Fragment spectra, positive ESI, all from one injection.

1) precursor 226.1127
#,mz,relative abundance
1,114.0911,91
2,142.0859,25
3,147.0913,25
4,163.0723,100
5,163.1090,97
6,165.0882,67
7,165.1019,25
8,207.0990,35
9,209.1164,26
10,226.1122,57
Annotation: Small ions: 165.1019 C9H13N2O+, 147.0913 C9H11N2+. Retention 2.6 min.

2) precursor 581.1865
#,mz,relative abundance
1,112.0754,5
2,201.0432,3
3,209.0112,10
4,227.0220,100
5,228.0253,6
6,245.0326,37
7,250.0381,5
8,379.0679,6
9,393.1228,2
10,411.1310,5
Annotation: Tentative composition C28H29N4O10+. This ion alone may not settle the call. Retention 2.6 min.

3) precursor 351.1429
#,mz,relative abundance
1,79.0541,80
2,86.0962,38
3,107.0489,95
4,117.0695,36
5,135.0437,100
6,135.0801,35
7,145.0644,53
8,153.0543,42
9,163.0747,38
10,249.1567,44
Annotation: Small ions: 153.0543 C8H9O3+, 135.0801 C9H11O+, 117.0695 C9H9+, 107.0489 C7H7O+, 86.0962 C5H12N+, 79.0541 C6H7+. Often a marker: 86.0962 (leucine or isoleucine immonium); isomers are possible. Retention 2.6 min.

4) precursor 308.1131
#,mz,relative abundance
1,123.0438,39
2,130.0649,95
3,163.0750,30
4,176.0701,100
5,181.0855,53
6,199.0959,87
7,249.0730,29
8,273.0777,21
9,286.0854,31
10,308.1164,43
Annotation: Losses from the precursor: C5H8O4 to 176.0701. Small ions: 130.0649 C9H8N+, 123.0438 C7H7O2+. Often a marker: 130.0649 (indole methylene); isomers are possible. Retention 2.9 min.

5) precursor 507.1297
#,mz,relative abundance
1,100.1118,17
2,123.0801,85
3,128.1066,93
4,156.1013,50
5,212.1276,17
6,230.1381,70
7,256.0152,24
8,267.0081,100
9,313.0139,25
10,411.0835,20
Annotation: Small ions: 156.1013 C8H14NO2+, 128.1066 C7H14NO+, 123.0801 C8H11O+, 100.1118 C6H14N+. Retention 3.0 min.

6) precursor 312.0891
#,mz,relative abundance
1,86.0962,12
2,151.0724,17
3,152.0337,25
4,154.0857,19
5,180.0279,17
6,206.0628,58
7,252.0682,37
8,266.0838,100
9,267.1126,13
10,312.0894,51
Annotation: Likely formula C14H17NO5S ([M+H]+, ion C14H18NO5S+). Retention 3.5 min.

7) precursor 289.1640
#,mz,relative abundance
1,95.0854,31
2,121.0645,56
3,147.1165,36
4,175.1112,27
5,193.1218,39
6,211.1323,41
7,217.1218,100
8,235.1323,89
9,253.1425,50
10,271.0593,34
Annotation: Losses from the precursor: 2 H2O to 253.1425, 3 H2O to 235.1323. Small ions: 95.0854 C7H11+. Retention 3.5 min.

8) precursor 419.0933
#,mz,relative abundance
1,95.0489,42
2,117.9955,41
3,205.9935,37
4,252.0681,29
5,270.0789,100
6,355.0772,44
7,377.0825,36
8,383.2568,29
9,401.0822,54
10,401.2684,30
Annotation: Losses from the precursor: H2O to 401.0822, C2H2O to 377.0825, CH2O2 + H2O to 355.0772. Small ions: 95.0489 C6H7O+. Retention 3.7 min.

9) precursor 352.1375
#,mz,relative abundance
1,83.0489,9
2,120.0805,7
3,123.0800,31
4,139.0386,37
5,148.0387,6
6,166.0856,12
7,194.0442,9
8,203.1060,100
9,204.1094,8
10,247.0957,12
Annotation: Likely formula C17H21NO7 ([M+H]+, ion C17H22NO7+). Retention 3.8 min.
Ranked candidates for C17H21NO7 [M+H]+: 20% COc1cc(C(C)=CC(C)=CC(=O)NC(CO)C(=O)O)oc(=O)c1C (in silico); 80% not listed

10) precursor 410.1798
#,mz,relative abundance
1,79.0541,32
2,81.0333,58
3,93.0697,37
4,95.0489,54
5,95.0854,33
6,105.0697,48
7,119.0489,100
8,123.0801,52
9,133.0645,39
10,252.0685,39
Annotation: Tentative composition C20H28NO8+. Retention 4.5 min.
Ranked candidates for C20H24O8 [M+NH4]+: 20% Vermiculine, CC(=O)CC1CCC(=O)C=CC(=O)OC(CC(C)=O)CCC(=O)C=CC(=O)O1; 13% Vermiculinic acid, CC(=O)C=CCCC(=O)C=CC(=O)OC(CCC(=O)C=CC(=O)O)CC(C)=O; 67% not listed

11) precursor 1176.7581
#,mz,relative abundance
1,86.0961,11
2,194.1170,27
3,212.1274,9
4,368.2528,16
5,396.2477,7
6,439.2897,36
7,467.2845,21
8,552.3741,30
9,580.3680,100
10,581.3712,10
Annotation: The ion is C58H102N11O14+. This ion alone may not settle the call. Much of the strong signal is not assigned to this ion. Retention 5.4 min.

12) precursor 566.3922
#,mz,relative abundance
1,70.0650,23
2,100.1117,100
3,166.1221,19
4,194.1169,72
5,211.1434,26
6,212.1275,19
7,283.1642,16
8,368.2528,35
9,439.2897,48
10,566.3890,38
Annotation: Small ions: 166.1221 C10H16NO+, 100.1117 C6H14N+, 70.0650 C4H8N+. Often a marker: 70.0650 (proline immonium); isomers are possible. Retention 5.6 min.

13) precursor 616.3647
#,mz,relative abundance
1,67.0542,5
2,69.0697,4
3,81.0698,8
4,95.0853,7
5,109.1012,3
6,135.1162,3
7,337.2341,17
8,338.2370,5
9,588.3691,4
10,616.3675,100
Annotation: Tentative composition C30H51N5NaO7+. This ion alone may not settle the call. Retention 8.9 min.

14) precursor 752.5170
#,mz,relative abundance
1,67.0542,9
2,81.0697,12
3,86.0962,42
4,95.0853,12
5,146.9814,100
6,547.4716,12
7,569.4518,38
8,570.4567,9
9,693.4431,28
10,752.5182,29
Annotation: Likely formula C40H76NO8P ([M+Na]+, ion C40H76NNaO8P+). Likely class: Glycerophospholipids. Retention 9.1 min.

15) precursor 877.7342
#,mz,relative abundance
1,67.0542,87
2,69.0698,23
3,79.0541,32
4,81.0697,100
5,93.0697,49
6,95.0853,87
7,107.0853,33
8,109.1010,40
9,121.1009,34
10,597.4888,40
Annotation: Small ions: 121.1009 C9H13+, 109.1010 C8H13+, 107.0853 C8H11+, 95.0853 C7H11+, 93.0697 C7H9+, 81.0697 C6H9+, 79.0541 C6H7+, 67.0542 C5H7+. Retention 9.5 min.

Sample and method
Sample origin: Alternaria
MS platform: Q Exactive
Time: 3 weeks
Extract: ethyl acetate
Method: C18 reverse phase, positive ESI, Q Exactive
Material: fungal culture extract
Data set: Chemical and Genetic Fungal Diversity
Tags: LCMS, ALTERNARIA
